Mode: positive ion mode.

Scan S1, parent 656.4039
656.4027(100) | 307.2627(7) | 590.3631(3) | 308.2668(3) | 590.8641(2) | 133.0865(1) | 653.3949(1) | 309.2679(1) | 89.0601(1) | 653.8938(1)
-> Fragments with one fitting formula: 133.0865 C6H13O3+, 89.0601 C4H9O2+. Formula: undetermined. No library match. Retention 407 s.

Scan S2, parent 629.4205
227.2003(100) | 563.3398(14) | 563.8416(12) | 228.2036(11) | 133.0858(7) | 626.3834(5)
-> Fragments with one fitting formula: 133.0858 C6H13O3+. Tentative formulas, best first: C41H57O5+ (score 0.23, explains 50%). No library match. Retention 412 s.

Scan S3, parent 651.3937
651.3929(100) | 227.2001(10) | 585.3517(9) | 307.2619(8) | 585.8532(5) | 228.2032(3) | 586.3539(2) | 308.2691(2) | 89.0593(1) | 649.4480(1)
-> Fragments with one fitting formula: 89.0593 C4H9O2+. Formula: undetermined. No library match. Retention 412 s.

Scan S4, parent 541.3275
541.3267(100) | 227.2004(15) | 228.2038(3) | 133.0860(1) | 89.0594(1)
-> Fragments with one fitting formula: 133.0860 C6H13O3+, 89.0594 C4H9O2+. Tentative formulas, best first: C31H45N2O6+ (score 0.36, explains 71%). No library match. Retention 413 s.

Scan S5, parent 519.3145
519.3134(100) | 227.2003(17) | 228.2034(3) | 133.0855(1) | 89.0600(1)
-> Fragments with one fitting formula: 133.0855 C6H13O3+. Tentative formulas, best first: C30H47O5S+ (score 0.50, explains 71%). Top candidate: [M+H]+ of C30H46O5S. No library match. Retention 413 s.

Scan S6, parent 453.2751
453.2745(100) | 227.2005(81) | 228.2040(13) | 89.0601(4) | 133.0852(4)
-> Tentatively Repaglinide, CCOc1cc(CC(=O)NC(CC(C)C)c2ccccc2N2CCCCC2)ccc1C(=O)O (C27H36N2O4, [M+H]+). This scan alone may not settle the call. (p = 0.56). Retention 415 s.
Peaks:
  227.2005 C14H27O2+
Chance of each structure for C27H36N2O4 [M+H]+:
  Repaglinide, CCOc1cc(CC(=O)NC(CC(C)C)c2ccccc2N2CCCCC2)ccc1C(=O)O (56%)
  other (44%)

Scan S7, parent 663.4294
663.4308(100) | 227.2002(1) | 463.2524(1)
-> [M+Na]+ of C32H64O12; a weak lead is CCCCCCCCCCCC(=O)OCCOCCOCCOCCOCCOCCOCCOCCOCCOCCO or something close to it. This scan alone may not settle the call. (p = 0.57). Retention 416 s.
Peaks:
  227.2002 C14H27O2+
  463.2524 C20H40NaO10+
  663.4308 precursor
Chance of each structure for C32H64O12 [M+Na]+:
  CCCCCCCCCCCC(=O)OCCOCCOCCOCCOCCOCCOCCOCCOCCOCCO (57%)
  other (43%)

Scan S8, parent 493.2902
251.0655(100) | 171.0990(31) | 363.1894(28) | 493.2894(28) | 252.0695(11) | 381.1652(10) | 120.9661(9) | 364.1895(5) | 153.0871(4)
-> Likely formula C22H47O8P ([M+Na]+, ion C22H47NaO8P+). (p = 0.82). Retention 423 s.
Peaks:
  171.0990 C7H16NaO3+
  251.0655 C7H17NaO6P+
  363.1894 C15H33NaO6P+
  381.1652 C14H31NaO8P+
  493.2894 precursor

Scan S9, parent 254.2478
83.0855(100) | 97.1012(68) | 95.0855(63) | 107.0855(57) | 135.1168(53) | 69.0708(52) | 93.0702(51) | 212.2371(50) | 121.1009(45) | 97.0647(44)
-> Likely formula C16H31NO ([M+H]+, ion C16H32NO+). Likely class: Fatty Acyls. (p = 0.73). Retention 435 s.
Peaks:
  69.0708 C5H9+
  83.0855 C6H11+
  93.0702 C7H9+
  95.0855 C7H11+
  97.0647 C6H9O+
  97.1012 C7H13+
  107.0855 C8H11+
  121.1009 C9H13+
  135.1168 C10H15+
  212.2371 C14H30N+

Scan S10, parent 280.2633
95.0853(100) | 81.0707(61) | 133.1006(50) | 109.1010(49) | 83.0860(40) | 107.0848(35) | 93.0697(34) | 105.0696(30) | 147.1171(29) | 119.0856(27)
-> Tentatively the lipid FA 18:2 amide (C18H33NO, [M+H]+). (p = 0.56). Retention 448 s.
Peaks:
  81.0707 C6H9+
  83.0860 C6H11+
  93.0697 C7H9+
  95.0853 C7H11+
  105.0696 C8H9+
  107.0848 C8H11+
  109.1010 C8H13+
  119.0856 C9H11+
  133.1006 C10H13+
  147.1171 C11H15+

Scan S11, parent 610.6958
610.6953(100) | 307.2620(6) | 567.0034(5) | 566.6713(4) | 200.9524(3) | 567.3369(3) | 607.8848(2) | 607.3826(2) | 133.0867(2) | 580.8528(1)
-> Formula: undetermined. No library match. Retention 448 s.

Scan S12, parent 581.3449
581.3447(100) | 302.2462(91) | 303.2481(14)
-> Tentative composition C33H54ClO4S+. This scan alone may not settle the call. (p = 0.76). Retention 450 s.

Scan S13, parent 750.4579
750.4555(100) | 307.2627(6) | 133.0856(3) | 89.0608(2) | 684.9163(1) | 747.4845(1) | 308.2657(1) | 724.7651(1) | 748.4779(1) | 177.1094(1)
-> Fragments with one fitting formula: 133.0856 C6H13O3+. Formula: undetermined. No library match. Retention 451 s.

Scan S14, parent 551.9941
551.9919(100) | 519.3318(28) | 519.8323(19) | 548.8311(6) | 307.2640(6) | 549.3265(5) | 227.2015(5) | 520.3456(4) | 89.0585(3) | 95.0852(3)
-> Fragments with one fitting formula: 95.0852 C7H11+. Formula: undetermined. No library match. Retention 451 s.

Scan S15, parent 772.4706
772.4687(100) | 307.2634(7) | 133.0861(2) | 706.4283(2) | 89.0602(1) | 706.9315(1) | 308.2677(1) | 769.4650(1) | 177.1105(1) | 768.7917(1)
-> Fragments with one fitting formula: 133.0861 C6H13O3+, 89.0602 C4H9O2+. Formula: undetermined. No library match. Retention 451 s.

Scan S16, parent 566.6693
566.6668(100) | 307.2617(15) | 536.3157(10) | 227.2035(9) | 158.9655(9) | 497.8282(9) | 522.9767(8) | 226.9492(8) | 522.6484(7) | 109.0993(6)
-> Reads as inorganic or metal-containing ion. This scan alone may not settle the call. (p = 0.78). Retention 452 s.

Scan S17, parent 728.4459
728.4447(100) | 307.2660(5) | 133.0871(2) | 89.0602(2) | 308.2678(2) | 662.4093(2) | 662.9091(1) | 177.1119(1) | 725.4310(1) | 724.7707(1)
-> Fragments with one fitting formula: 89.0602 C4H9O2+. Formula: undetermined. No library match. Retention 453 s.

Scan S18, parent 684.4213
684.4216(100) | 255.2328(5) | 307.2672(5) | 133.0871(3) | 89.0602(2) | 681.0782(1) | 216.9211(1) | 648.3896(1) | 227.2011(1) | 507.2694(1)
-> Fragments with one fitting formula: 89.0602 C4H9O2+. Formula: undetermined. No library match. Retention 455 s.

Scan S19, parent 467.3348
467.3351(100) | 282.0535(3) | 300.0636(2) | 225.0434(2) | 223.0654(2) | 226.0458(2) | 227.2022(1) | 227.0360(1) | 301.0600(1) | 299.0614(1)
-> Reads as siloxane background ion. This scan alone may not settle the call. (p = 0.93). Retention 461 s.

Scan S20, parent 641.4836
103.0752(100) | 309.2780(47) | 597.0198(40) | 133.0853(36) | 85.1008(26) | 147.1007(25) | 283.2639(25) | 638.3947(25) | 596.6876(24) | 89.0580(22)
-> Tentative composition C33H69O11+. (p = 0.74). Retention 465 s.
Peaks:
  85.1008 C6H13+
  103.0752 C5H11O2+
  133.0853 C6H13O3+
  147.1007 C7H15O3+
  283.2639 C18H35O2+
  309.2780 C20H37O2+
Chance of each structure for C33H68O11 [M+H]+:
  CCCCCCCCCCCCOCCOCCCOCCOCCOCCOCCOCCOCCOCCOCCO (8%)
  CCCCCCCCCCOCC(C)OCC(C)OCC(C)OCCOCCOCCOCCOCCOCCOCCO (8%)
  C13-Alcohol-10-ethoxylate, CCCCCCCCCCCCCOCCOCCOCCOCCOCCOCCOCCOCCOCCOCCO (6%)
  CCCCCCCOCCOCCOCCOCCOCC(O)COCCOCCOCCOCCOCCCCCCC (4%)
  other (74%)

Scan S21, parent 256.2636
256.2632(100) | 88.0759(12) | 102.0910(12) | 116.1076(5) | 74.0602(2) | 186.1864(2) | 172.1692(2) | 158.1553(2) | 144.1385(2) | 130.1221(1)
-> [M+H]+ of C16H33NO; probably Palmitamide, CCCCCCCCCCCCCCCC(N)=O or a near isomer. Likely class: Fatty Acyls. (p = 0.75). Retention 469 s.
Peaks:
  74.0602 C3H8NO+
  88.0759 C4H10NO+
  102.0910 C5H12NO+
  116.1076 C6H14NO+
  130.1221 C7H16NO+
  144.1385 C8H18NO+
  172.1692 C10H22NO+
  256.2632 precursor
Chance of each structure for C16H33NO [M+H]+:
  Palmitamide, CCCCCCCCCCCCCCCC(N)=O (75%)
  other (25%)

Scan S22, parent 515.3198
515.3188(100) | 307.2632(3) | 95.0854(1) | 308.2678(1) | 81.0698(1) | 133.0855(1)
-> Fragments with one fitting formula: 133.0855 C6H13O3+, 95.0854 C7H11+, 81.0698 C6H9+. Tentative formulas, best first: C25H48NaO9+ (score 0.40, explains 100%). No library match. Retention 472 s.

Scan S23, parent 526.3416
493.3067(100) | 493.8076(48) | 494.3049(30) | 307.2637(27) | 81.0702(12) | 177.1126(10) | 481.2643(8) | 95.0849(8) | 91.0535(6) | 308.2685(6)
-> Fragments with one fitting formula: 95.0849 C7H11+, 81.0702 C6H9+. Formula: undetermined. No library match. Retention 473 s.

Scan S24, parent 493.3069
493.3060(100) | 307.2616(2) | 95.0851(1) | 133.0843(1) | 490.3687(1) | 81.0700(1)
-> Tentative composition C30H41N2O4+. This scan alone may not settle the call. Retention 474 s.

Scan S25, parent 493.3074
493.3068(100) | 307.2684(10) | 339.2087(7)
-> Tentative composition C30H41N2O4+. This scan alone may not settle the call. Retention 476 s.

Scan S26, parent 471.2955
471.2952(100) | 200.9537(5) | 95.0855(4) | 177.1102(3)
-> Tentative composition C25H43O8+. This scan alone may not settle the call. Retention 481 s.

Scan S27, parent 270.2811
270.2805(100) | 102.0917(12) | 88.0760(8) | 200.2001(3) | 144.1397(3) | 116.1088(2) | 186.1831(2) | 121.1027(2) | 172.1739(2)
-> Fragments with one fitting formula: 102.0917 C5H12NO+, 88.0760 C4H10NO+. Formula: undetermined. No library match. Retention 484 s.

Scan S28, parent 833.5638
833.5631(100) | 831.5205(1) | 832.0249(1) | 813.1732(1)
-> Tentative composition C42H82NaO14+. Another ion of the same compound would help confirm this. Retention 499 s.

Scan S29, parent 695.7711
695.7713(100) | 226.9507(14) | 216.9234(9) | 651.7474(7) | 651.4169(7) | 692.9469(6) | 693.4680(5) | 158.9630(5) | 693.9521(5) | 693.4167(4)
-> Reads as inorganic or metal-containing ion. This scan alone may not settle the call. (p = 0.78). Retention 510 s.

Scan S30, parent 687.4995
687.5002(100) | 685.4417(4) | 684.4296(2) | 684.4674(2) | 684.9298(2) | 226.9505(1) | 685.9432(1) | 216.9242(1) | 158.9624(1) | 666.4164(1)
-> Reads as inorganic or metal-containing ion. This scan alone may not settle the call. (p = 0.78). Retention 523 s.

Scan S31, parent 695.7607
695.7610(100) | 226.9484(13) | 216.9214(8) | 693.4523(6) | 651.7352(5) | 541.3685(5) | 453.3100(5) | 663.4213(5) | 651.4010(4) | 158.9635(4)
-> Reads as inorganic or metal-containing ion. This scan alone may not settle the call. (p = 0.78). Retention 547 s.

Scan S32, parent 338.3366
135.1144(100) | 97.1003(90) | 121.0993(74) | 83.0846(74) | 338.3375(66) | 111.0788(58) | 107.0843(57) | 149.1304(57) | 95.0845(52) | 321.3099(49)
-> Losses from the precursor: NH3 to 321.3099. Formula: undetermined. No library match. Retention 550 s.

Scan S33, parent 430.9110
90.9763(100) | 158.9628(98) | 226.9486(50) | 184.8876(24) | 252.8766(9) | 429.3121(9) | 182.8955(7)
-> Probably not a sample metabolite as such: salt cluster ion, C6H6O12Na7+. (p = 0.84). Retention 577 s.

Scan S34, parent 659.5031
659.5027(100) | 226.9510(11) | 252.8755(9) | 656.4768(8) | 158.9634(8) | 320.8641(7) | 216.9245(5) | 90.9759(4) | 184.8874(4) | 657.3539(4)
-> Reads as inorganic or metal-containing ion. (p = 0.80). Retention 578 s.

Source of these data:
Source given for the study: Marine Sediment
Mass spectrometer: impact
Method: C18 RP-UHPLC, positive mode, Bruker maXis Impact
Material: marine reef sediment
Extract: 50% methanol
Title: SEED Sediment Samples Dec 2018
